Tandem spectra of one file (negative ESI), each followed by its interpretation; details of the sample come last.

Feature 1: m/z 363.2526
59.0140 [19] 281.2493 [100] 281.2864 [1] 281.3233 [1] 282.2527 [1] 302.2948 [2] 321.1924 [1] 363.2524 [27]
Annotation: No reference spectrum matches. Tentative formulas, best first: C20H34F3O2- (score 0.32, explains 70%). Elutes at 898 s. Energy setting: 40.

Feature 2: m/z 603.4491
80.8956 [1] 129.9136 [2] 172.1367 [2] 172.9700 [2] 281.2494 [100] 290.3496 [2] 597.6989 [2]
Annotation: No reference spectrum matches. Tentative formulas, best first: C33H63O9- (score 0.80, explains 56%). The first would be C33H64O9 as [M-H]-. Elutes at 899 s. Energy setting: 40.

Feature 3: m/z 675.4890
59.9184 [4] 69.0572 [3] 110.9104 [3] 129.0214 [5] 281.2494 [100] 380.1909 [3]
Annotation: Best ion formula, uncertain: C40H67O8-. This scan alone may not settle the call. (p = 0.70). Elutes at 899 s. Energy setting: 40.
Peak formulas, by exact mass: m/z 281.2494 C18H33O2-

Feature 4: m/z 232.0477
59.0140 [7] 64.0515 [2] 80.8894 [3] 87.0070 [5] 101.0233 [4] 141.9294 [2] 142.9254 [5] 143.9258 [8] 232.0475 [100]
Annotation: Reads as inorganic or metal-containing ion. This scan alone may not settle the call. (p = 0.78). Elutes at 899 s. Energy setting: 40.

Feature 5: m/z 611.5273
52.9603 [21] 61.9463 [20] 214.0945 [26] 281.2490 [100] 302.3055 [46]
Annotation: Best ion formula, uncertain: C37H71O6-. Elutes at 900 s. Energy setting: 40.

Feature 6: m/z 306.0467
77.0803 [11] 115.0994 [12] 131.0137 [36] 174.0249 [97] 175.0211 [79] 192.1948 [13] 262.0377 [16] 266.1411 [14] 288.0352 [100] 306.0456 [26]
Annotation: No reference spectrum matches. No formula scored well. Neutral losses: H2O to 288.0352. Elutes at 900 s. Energy setting: 40.

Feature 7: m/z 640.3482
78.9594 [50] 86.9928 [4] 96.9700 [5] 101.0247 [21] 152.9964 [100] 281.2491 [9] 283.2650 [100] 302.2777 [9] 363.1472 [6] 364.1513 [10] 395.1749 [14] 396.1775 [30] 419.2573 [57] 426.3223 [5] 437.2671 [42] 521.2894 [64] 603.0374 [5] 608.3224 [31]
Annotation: Best ion formula, uncertain: C29H55NO12P-. (p = 0.57). Elutes at 900 s. Energy setting: 40.
Peak formulas, by exact mass: m/z 78.9594 O3P- | m/z 96.9700 H2O4P- | m/z 101.0247 C4H5O3- | m/z 152.9964 C3H6O5P- | m/z 281.2491 C18H33O2- | m/z 283.2650 C18H35O2- | m/z 419.2573 C21H40O6P- | m/z 426.3223 C24H44NO5- | m/z 437.2671 C21H42O7P- | m/z 521.2894 C25H46O9P- (loss of C4H9NO3) | m/z 608.3224 C28H51NO11P- (loss of CH4O)

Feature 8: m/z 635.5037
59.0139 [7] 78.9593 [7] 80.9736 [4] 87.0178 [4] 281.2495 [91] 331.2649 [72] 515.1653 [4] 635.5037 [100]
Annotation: Best ion formula, uncertain: C40H68NaO4-. This ion alone may not settle the call. (p = 0.69). Elutes at 901 s. Energy setting: 40.
Peak formulas, by exact mass: m/z 59.0139 C2H3O2- | m/z 281.2495 C18H33O2- | m/z 331.2649 C22H35O2- | m/z 635.5037 precursor

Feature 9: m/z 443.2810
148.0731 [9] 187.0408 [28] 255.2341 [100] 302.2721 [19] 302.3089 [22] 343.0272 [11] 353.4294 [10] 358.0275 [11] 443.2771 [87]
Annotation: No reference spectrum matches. Tentative formulas, best first: C22H40ClN4O3- (score 0.10, explains 61%). Elutes at 902 s. Energy setting: 40.

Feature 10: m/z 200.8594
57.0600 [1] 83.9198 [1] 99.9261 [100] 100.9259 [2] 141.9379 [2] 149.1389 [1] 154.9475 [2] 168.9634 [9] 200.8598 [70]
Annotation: Reads as inorganic or metal-containing ion. (p = 0.80). Elutes at 902 s. Energy setting: 40.

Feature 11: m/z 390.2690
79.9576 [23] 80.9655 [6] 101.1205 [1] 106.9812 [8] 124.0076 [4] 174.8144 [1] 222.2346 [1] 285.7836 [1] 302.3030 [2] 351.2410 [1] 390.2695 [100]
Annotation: [M-H]- of C20H41NO4S; a weak lead is Tau-C18:0, CCCCCCCCCCCCCCCCCC(=O)NCCS(=O)(=O)O or something close to it. Class: Fatty Acyls. (p = 0.59). Elutes at 902 s. Energy setting: 40.
Peak formulas, by exact mass: m/z 80.9655 HO3S- | m/z 106.9812 C2H3O3S- | m/z 124.0076 C2H6NO3S- | m/z 390.2695 precursor
Chance of each structure for C20H41NO4S [M-H]-: Tau-C18:0, CCCCCCCCCCCCCCCCCC(=O)NCCS(=O)(=O)O: 59% | none of these: 41%

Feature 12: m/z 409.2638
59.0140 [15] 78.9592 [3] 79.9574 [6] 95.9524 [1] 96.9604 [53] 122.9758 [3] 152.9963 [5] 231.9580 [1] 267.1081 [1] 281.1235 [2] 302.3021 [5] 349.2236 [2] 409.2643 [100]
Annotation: [M-H]- of C20H42O6S; a weak lead is 2-(2-hexadecoxyethoxy)ethyl hydrogen sulfate, CCCCCCCCCCCCCCCCOCCOCCOS(=O)(=O)O or something close to it. Class: Organic sulfuric acids and derivatives. (p = 0.67). Elutes at 902 s. Energy setting: 40.
Peak formulas, by exact mass: m/z 59.0140 C2H3O2- | m/z 96.9604 HO4S- | m/z 122.9758 C2H3O4S- | m/z 409.2643 precursor
Chance of each structure for C20H42O6S [M-H]-: 2-(2-hexadecoxyethoxy)ethyl hydrogen sulfate, CCCCCCCCCCCCCCCCOCCOCCOS(=O)(=O)O: 67% | none of these: 33%

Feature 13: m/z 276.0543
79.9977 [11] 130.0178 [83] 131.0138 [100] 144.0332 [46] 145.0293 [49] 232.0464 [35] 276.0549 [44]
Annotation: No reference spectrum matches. Tentative formulas, best first: C13H11ClN3O2- (score 0.10, explains 78%). Elutes at 903 s. Energy setting: 40.

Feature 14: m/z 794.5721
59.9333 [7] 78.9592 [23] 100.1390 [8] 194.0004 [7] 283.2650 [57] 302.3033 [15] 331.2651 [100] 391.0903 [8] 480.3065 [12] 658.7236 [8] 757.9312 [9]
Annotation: A weak lead: PE 40:4, C45H82NO8P, [M-H]-. (p = 0.50). Elutes at 903 s. Energy setting: 40.
Peak formulas, by exact mass: m/z 78.9592 O3P- | m/z 283.2650 C18H35O2- | m/z 331.2651 C22H35O2-

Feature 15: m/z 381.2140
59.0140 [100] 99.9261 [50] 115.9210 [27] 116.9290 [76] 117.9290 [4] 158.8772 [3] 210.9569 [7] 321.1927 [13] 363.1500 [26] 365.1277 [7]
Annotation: Best ion formula, uncertain: C17H33O9-. This scan alone may not settle the call. Elutes at 903 s. Energy setting: 40.

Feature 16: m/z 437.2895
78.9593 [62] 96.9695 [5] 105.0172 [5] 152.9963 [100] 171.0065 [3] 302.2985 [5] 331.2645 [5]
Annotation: A weak lead: LPE O-16:1, C21H44NO6P, [M-H]-. What was isolated is the M+1 isotope of that ion. (p = 0.69). Elutes at 903 s. Energy setting: 40.

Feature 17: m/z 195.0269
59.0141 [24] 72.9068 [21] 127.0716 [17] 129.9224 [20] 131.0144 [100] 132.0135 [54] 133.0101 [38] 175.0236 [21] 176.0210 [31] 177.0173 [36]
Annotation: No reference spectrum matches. No formula scored well. Neutral losses: H2O to 177.0173. Elutes at 903 s. Energy setting: 40.

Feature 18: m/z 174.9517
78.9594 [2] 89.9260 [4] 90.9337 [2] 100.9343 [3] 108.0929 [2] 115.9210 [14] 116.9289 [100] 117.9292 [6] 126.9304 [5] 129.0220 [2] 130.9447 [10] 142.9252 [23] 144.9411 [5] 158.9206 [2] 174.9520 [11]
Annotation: Reads as inorganic or metal-containing ion. (p = 0.80). Elutes at 903 s. Energy setting: 40.

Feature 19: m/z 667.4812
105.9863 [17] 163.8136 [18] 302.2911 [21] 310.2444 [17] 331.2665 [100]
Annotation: Best ion formula, uncertain: C38H67O9-. This scan alone may not settle the call. (p = 0.69). Elutes at 904 s. Energy setting: 40.
Peak formulas, by exact mass: m/z 331.2665 C22H35O2-

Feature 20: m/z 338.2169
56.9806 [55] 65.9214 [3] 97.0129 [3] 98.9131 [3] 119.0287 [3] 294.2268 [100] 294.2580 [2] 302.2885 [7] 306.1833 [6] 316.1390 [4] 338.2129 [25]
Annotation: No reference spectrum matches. Tentative formulas, best first: C19H32NO2S- (score 0.59, explains 53%). The first would be C19H33NO2S as [M-H]-. Under C19H32NO2S-: fragments: 294.2268 C18H32NS-, 56.9806 C2HS-. Neutral losses: CO2 to 294.2268. Elutes at 904 s. Energy setting: 40.

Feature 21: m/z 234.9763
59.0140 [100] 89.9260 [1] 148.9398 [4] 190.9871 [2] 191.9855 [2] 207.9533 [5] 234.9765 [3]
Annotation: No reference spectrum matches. Tentative formulas, best first: C6H4ClN2O6- (score 0.12, explains 76%). Elutes at 905 s. Energy setting: 40.

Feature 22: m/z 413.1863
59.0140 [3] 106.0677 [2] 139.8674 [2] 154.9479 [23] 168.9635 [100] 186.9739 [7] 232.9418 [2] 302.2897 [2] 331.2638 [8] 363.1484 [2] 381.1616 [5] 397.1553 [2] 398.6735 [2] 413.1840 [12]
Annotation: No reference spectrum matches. Tentative formulas, best first: C17H33O9S- (score 0.11, explains 49%). Elutes at 905 s. Energy setting: 40.

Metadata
Organism or sample type: Mus musculus
Instrument: Thermo Q Exactive HF hybrid Orbitrap
This injection: material: anterior cingulate cortex; genotype: Shank3b knockout; treatment: KO; sample source: Anterior Cingulate Cortex
Data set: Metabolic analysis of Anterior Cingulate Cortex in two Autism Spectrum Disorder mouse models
